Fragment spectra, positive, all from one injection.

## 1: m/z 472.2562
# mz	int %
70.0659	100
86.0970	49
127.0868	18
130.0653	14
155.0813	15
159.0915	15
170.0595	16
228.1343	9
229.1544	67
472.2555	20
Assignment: By mass alone: 159.0915 C10H11N2+, 155.0813 C7H11N2O2+, 130.0653 C9H8N+, 127.0868 C6H11N2O+, 86.0970 C5H12N+. Elutes at 105 s.

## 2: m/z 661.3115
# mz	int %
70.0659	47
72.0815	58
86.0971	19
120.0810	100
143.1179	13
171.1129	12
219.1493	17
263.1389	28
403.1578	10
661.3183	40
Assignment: By mass alone: 171.1129 C8H15N2O2+, 143.1179 C7H15N2O+, 120.0810 C8H10N+, 86.0971 C5H12N+. Elutes at 100 s.

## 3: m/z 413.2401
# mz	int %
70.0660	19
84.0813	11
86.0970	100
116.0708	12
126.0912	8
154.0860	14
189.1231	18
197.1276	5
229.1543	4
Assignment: By mass alone: 154.0860 C8H12NO2+, 126.0912 C7H12NO+, 116.0708 C5H10NO2+, 86.0970 C5H12N+, 84.0813 C5H10N+. Elutes at 100 s.

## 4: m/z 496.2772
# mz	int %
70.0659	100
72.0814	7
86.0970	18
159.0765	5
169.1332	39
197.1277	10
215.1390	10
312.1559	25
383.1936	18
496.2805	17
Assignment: Ion formula probably C23H38N5O7+. Another ion of the same compound would help confirm this. Confidence 0.78. Elutes at 100 s.
Peak formulas, by exact mass: 496.2805: C23H38N5O7+ (precursor) | 383.1936: C17H27N4O6+ | 312.1559: C14H22N3O5+ | 215.1390: C10H19N2O3+ | 197.1277: C8H15N5O+• | 169.1332: C9H17N2O+ | 159.0765: C6H11N2O3+ | 86.0970: C5H12N+ | 72.0814: C4H10N+ | 70.0659: C4H8N+

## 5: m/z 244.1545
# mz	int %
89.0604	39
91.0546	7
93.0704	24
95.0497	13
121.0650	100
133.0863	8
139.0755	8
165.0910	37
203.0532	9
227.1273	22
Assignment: [M+NH4]+ of C12H18O4, probably 2-[2-(2-phenoxyethoxy)ethoxy]ethanol, OCCOCCOCCOc1ccccc1. Likely class: Phenol ethers. Confidence 0.73. Elutes at 121 s.
Possible structures for C12H18O4 [M+NH4]+ (probability): 2-[2-(2-phenoxyethoxy)ethoxy]ethanol, OCCOCCOCCOc1ccccc1 73% | something else 27%
Peak formulas, by exact mass: 227.1273: C12H19O4+ (loss of NH3) | 165.0910: C10H13O2+ (piece *CCOCCOc1ccccc1) | 139.0755: C8H11O2+ (piece *OCCOc1ccccc1) | 133.0863: C6H13O3+ (piece *CCOCCOCCO) | 121.0650: C8H9O+ (piece *CCOc1ccccc1) | 95.0497: C6H7O+ (piece *Oc1ccccc1) | 93.0704: C7H9+ | 91.0546: C7H7+ | 89.0604: C4H9O2+ (piece *CCOCCO)

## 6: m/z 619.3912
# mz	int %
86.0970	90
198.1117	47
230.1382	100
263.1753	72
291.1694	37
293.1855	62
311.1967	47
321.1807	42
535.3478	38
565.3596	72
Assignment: Precursor loses 3 H2O to 565.3596. By mass alone: 86.0970 C5H12N+. Ranked ion formulas (unconfirmed): C29H55N4O10+, score 0.23. Elutes at 109 s.

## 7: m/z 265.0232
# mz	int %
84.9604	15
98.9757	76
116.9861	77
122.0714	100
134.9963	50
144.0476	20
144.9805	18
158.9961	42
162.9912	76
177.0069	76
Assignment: Precursor loses C6H12O6 to 84.9604. Elutes at 109 s.

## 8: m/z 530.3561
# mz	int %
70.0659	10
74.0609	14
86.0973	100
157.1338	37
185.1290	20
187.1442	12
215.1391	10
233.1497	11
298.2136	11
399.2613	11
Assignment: Likely formula C25H47N5O7 ([M+H]+, ion C25H48N5O7+). Likely class: Carboxylic acids and derivatives. Confidence 0.88. Elutes at 116 s.
Peak formulas, by exact mass: 399.2613: C19H35N4O5+ | 298.2136: C15H28N3O3+ | 233.1497: C10H21N2O4+ | 215.1391: C10H19N2O3+ | 187.1442: C9H19N2O2+ | 185.1290: C9H17N2O2+ | 157.1338: C8H17N2O+ | 86.0973: C5H12N+ | 74.0609: C3H8NO+ | 70.0659: C4H8N+

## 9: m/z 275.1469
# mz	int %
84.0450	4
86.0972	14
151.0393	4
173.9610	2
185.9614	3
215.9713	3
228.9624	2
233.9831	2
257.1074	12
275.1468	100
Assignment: By mass alone: 84.0450 C4H6NO+. Elutes at 118 s.

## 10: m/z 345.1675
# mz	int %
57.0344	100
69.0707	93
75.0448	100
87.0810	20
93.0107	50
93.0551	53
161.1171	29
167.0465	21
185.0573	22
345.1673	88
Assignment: By mass alone: 161.1171 C8H17O3+, 93.0551 C3H9O3+, 87.0810 C5H11O+. Elutes at 104 s.

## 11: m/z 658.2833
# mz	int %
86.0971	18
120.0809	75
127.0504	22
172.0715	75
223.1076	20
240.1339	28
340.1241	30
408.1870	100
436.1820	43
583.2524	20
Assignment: Precursor loses C2H5NO2 to 583.2524. By mass alone: 172.0715 C6H10N3O3+, 127.0504 C5H7N2O2+, 120.0809 C8H10N+, 86.0971 C5H12N+. Elutes at 108 s.

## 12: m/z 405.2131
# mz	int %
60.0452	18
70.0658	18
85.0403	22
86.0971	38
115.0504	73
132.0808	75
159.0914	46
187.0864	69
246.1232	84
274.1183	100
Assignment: Tentatively CCC(C)C(NC(=O)C(Cc1c[nH]c2ccccc12)NC(=O)C(N)CO)C(=O)O or a related isomer (C20H28N4O5, [M+H]+). Likely class: Carboxylic acids and derivatives. Confidence 0.52. Elutes at 97 s.
Possible structures for C20H28N4O5 [M+H]+ (probability): CCC(C)C(NC(=O)C(Cc1c[nH]c2ccccc12)NC(=O)C(N)CO)C(=O)O 14% | CC(C)CC(NC(=O)C(Cc1c[nH]c2ccccc12)NC(=O)C(N)CO)C(=O)O 10% | something else 76%
Peak formulas, by exact mass: 274.1183: C14H16N3O3+ | 246.1232: C13H16N3O2+ | 187.0864: C11H11N2O+ | 159.0914: C10H11N2+ | 132.0808: C9H10N+ | 115.0504: C4H7N2O2+ | 86.0971: C5H12N+ | 85.0403: C3H5N2O+ | 70.0658: C4H8N+ | 60.0452: C2H6NO+

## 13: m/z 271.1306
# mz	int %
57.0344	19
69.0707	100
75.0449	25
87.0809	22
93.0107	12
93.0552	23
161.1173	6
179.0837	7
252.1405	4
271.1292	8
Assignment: By mass alone: 161.1173 C8H17O3+, 93.0552 C3H9O3+, 87.0809 C5H11O+. Elutes at 105 s.

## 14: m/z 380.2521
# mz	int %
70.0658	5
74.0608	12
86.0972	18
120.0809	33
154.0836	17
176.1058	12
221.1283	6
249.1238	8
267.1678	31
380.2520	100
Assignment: Tentatively Leu-Leu-Ile, CCC(C)C(NC(=O)C(CC(C)C)NC(=O)C(N)CC(C)C)C(=O)O or a related isomer (C18H35N3O4, [M+Na]+). Another ion of the same compound would help confirm this. Confidence 0.51. Elutes at 98 s.
Peak formulas, by exact mass: 380.2520: C18H35N3NaO4+ (precursor) | 267.1678: C12H24N2NaO3+ | 176.1058: C9H15NNaO+ | 154.0836: C6H13NNaO2+ | 120.0809: C8H10N+ | 86.0972: C5H12N+ | 74.0608: C3H8NO+ | 70.0658: C4H8N+

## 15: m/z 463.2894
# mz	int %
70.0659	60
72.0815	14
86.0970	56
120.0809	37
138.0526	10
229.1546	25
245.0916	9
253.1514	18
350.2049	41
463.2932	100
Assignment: By mass alone: 120.0809 C8H10N+, 86.0970 C5H12N+. Elutes at 103 s.

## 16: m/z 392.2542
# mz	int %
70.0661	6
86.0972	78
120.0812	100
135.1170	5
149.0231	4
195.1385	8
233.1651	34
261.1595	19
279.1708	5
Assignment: Tentatively Leu-Phe-Ile, CCC(C)C(NC(=O)C(Cc1ccccc1)NC(=O)C(N)CC(C)C)C(=O)O or a related isomer (C21H33N3O4, [M+H]+). Confidence 0.53. Elutes at 116 s.
Possible structures for C21H33N3O4 [M+H]+ (probability): Ile-Phe-Ile, CCC(C)C(N)C(=O)NC(Cc1ccccc1)C(=O)NC(C(=O)O)C(C)CC 9% | Leu-Phe-Ile, CCC(C)C(NC(=O)C(Cc1ccccc1)NC(=O)C(N)CC(C)C)C(=O)O 7% | Leu-Phe-Leu, CC(C)CC(N)C(=O)NC(Cc1ccccc1)C(=O)NC(CC(C)C)C(=O)O 5% | Ile-Phe-Leu, CCC(C)C(N)C(=O)NC(Cc1ccccc1)C(=O)NC(CC(C)C)C(=O)O 3% | something else 76%
Peak formulas, by exact mass: 279.1708: C15H23N2O3+ | 261.1595: C15H21N2O2+ | 233.1651: C14H21N2O+ | 195.1385: C12H19O2+ | 149.0231: C8H5O3+ | 135.1170: C10H15+ | 120.0812: C8H10N+ | 86.0972: C5H12N+ | 70.0661: C4H8N+

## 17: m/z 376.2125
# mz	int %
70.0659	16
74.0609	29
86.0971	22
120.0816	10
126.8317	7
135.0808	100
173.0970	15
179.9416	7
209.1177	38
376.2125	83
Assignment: Tentatively CC(C)(c1ccc(OCC(O)CN)cc1)c1ccc(OCC(O)CO)cc1 or a related isomer (C21H29NO5, [M+H]+). Likely class: Benzene and substituted derivatives. Confidence 0.52. Elutes at 115 s.
Possible structures (probability): CC(C)(c1ccc(OCC(O)CN)cc1)c1ccc(OCC(O)CO)cc1 as [M+H]+ 41% | Bisphenol A (2,3-dihydroxypropyl) glycidyl ether, CC(C)(c1ccc(OCC(O)CO)cc1)c1ccc(OCC2CO2)cc1 as [M+NH4]+ 9% | something else 50%
Peak formulas, by exact mass: 376.2125: C21H30NO5+ (precursor) | 209.1177: C12H17O3+ | 173.0970: C12H13O+ | 135.0808: C9H11O+ | 120.0816: C8H10N+ | 86.0971: C5H12N+ | 74.0609: C3H8NO+ | 70.0659: C4H8N+

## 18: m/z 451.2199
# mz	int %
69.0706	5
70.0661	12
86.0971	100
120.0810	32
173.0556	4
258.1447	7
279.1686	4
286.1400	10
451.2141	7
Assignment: By mass alone: 120.0810 C8H10N+, 86.0971 C5H12N+. Elutes at 97 s.

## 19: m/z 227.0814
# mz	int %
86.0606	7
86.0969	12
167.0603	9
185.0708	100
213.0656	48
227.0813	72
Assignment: Tentatively methyl 9H-pyrido[3,4-b]indole-3-carboxylate, COC(=O)c1cc2c(cn1)[nH]c1ccccc12 (C13H10N2O2, [M+H]+). Confidence 0.62. Elutes at 107 s.
Possible structures for C13H10N2O2 [M+H]+ (probability): methyl 9H-pyrido[3,4-b]indole-3-carboxylate, COC(=O)c1cc2c(cn1)[nH]c1ccccc12 62% | COC(=O)c1nccc2c1[nH]c1ccccc12 12% | something else 26%
Peak formulas, by exact mass: 227.0813: C13H11N2O2+ (precursor) | 213.0656: C12H9N2O2+ (loss of CH2) | 185.0708: C11H9N2O+ (loss of C2H2O) | 167.0603: C11H7N2+ (loss of C2H4O2)

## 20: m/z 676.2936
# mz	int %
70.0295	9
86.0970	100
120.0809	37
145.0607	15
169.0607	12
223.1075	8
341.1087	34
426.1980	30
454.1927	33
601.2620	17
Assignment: Precursor loses C2H5NO2 to 601.2620. By mass alone: 169.0607 C7H9N2O3+, 145.0607 C5H9N2O3+, 120.0809 C8H10N+, 86.0970 C5H12N+. Elutes at 99 s.

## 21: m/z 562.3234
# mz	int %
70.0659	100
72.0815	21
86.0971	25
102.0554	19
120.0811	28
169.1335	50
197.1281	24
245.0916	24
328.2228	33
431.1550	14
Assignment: Ion formula probably C28H44N5O7+. Confidence 0.51. Elutes at 106 s.
Peak formulas, by exact mass: 328.2228: C16H30N3O4+ | 245.0916: C13H13N2O3+ | 197.1281: C10H17N2O2+ | 169.1335: C9H17N2O+ | 120.0811: C8H10N+ | 102.0554: C4H8NO2+ | 86.0971: C5H12N+ | 72.0815: C4H10N+ | 70.0659: C4H8N+

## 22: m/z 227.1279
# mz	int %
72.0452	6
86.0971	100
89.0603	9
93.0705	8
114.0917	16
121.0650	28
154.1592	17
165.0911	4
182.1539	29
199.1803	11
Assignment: By mass alone: 121.0650 C8H9O+, 93.0705 C7H9+, 89.0603 C4H9O2+, 86.0971 C5H12N+. Elutes at 121 s.

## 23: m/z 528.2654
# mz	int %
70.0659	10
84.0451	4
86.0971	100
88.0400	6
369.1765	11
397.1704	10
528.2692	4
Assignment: By mass alone: 88.0400 C3H6NO2+, 86.0971 C5H12N+. Elutes at 98 s.

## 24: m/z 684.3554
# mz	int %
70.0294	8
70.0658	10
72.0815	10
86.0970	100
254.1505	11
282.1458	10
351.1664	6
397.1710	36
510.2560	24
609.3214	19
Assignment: By mass alone: 86.0970 C5H12N+, 70.0294 C3H4NO+. Elutes at 111 s.

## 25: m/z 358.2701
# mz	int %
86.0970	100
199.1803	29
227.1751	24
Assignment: Likely formula C18H35N3O4 ([M+H]+, ion C18H36N3O4+). Confidence 0.99. Elutes at 104 s.
Possible structures for C18H35N3O4 [M+H]+ (probability): Leu-leu-leu, CC(C)CC(N)C(=O)NC(CC(C)C)C(=O)NC(CC(C)C)C(=O)O 15% | Ile-Ile-Ile, CCC(C)C(N)C(=O)NC(C(=O)NC(C(=O)O)C(C)CC)C(C)CC 4% | something else 81%
Peak formulas, by exact mass: 227.1751: C12H23N2O2+ | 199.1803: C11H23N2O+ | 86.0970: C5H12N+

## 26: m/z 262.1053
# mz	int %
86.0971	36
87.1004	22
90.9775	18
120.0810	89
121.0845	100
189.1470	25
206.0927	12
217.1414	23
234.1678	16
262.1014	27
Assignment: Likely formula C12H17NO4 ([M+Na]+, ion C12H17NNaO4+). Elutes at 123 s.

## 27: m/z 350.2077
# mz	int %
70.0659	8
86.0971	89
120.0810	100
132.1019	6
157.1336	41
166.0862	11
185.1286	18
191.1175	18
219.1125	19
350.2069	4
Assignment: Tentatively Ala-Phe-Ile, CCC(C)C(NC(=O)C(Cc1ccccc1)NC(=O)C(C)N)C(=O)O or a related isomer (C18H27N3O4, [M+H]+). Confidence 0.52. Elutes at 98 s.
Possible structures for C18H27N3O4 [M+H]+ (probability): Ala-Phe-Leu, CC(C)CC(NC(=O)C(Cc1ccccc1)NC(=O)C(C)N)C(=O)O 16% | Ala-Phe-Ile, CCC(C)C(NC(=O)C(Cc1ccccc1)NC(=O)C(C)N)C(=O)O 12% | something else 72%
Peak formulas, by exact mass: 350.2069: C18H28N3O4+ (precursor) | 219.1125: C12H15N2O2+ | 191.1175: C11H15N2O+ | 185.1286: C9H17N2O2+ | 166.0862: C9H12NO2+ | 157.1336: C8H17N2O+ | 132.1019: C6H14NO2+ | 120.0810: C8H10N+ | 86.0971: C5H12N+ | 70.0659: C4H8N+

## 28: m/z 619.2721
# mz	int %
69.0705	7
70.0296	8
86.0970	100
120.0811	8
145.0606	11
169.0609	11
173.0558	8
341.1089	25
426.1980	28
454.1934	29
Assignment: By mass alone: 173.0558 C6H9N2O4+, 169.0609 C7H9N2O3+, 145.0606 C5H9N2O3+, 120.0811 C8H10N+, 86.0970 C5H12N+, 69.0705 C5H9+. Elutes at 104 s.

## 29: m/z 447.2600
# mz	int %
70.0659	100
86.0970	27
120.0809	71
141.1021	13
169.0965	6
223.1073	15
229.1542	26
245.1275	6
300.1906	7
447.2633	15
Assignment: Likely formula C23H34N4O5 ([M+H]+, ion C23H35N4O5+). Confidence 0.87. Elutes at 106 s.
Peak formulas, by exact mass: 447.2633: C23H35N4O5+ (precursor) | 229.1542: C11H21N2O3+ | 223.1073: C11H15N2O3+ | 169.0965: C8H13N2O2+ | 141.1021: C7H13N2O+ | 120.0809: C8H10N+ | 86.0970: C5H12N+ | 70.0659: C4H8N+

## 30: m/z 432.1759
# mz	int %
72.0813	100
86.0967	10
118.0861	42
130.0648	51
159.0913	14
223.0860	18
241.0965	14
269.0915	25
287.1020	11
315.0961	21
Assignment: By mass alone: 130.0648 C9H8N+, 118.0861 C5H12NO2+, 86.0967 C5H12N+, 72.0813 C4H10N+. Elutes at 126 s.

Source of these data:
Source: Solanum tuberosum
Mass spectrometer: Orbitrap
Study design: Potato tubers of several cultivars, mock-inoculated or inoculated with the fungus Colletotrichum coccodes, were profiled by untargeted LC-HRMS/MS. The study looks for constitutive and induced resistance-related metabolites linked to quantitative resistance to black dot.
Extract: methanol with 1% acetic acid
Material: tuber skin (periderm)
Tags: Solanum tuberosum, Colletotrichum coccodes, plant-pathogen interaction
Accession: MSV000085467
